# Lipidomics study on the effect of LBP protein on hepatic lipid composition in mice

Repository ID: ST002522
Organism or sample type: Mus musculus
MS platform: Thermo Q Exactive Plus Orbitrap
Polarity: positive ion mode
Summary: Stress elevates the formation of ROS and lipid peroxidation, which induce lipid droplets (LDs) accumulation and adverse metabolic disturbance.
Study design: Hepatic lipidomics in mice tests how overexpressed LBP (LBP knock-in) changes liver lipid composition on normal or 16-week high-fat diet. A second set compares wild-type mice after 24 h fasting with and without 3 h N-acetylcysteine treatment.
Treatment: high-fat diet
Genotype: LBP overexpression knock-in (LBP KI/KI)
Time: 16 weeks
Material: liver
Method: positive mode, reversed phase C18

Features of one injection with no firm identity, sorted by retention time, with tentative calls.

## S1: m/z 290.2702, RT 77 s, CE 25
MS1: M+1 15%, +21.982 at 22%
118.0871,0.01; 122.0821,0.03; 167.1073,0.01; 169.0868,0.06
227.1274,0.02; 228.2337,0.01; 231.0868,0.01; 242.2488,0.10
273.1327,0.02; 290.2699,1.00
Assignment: Tentative composition C16H36NO3+.

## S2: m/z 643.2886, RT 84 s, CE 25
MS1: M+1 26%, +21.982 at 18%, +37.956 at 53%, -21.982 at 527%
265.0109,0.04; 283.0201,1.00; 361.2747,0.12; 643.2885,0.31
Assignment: Composition C29H49NaO12P+; not identified further.

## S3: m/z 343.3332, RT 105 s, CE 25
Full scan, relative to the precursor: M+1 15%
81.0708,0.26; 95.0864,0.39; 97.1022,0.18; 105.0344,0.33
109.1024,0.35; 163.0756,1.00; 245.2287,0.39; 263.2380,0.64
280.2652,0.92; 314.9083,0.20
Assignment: Tentative composition C20H43N2O2+. Another ion of the same compound would help confirm this.

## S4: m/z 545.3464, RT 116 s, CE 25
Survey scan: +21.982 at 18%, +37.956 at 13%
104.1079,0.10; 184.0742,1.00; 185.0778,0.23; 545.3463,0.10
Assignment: Probably LPC 20:4, C28H50NO7P, as [M+H]+. The selected precursor is its M+1 isotope peak. Estimated probability 0.74.

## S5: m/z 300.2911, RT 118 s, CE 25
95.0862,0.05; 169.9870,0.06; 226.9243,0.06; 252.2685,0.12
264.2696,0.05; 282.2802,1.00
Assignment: Composition C18H38NO2+; not identified further. The spectrum may be mixed.

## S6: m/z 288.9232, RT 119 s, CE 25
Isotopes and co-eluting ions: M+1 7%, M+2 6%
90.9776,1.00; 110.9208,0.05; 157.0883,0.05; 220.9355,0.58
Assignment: Reads as inorganic or metal-containing ion. Estimated probability 0.65.

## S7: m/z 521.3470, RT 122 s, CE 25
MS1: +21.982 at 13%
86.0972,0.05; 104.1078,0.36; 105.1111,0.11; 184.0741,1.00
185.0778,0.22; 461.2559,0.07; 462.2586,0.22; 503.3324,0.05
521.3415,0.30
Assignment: By mass alone: 104.1078 C5H14NO+, 86.0972 C5H12N+.

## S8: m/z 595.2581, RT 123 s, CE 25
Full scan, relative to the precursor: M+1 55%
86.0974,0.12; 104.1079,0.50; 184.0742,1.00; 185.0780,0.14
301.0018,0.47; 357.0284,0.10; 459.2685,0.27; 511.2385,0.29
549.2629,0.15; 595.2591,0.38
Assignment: By mass alone: 104.1079 C5H14NO+, 86.0974 C5H12N+.
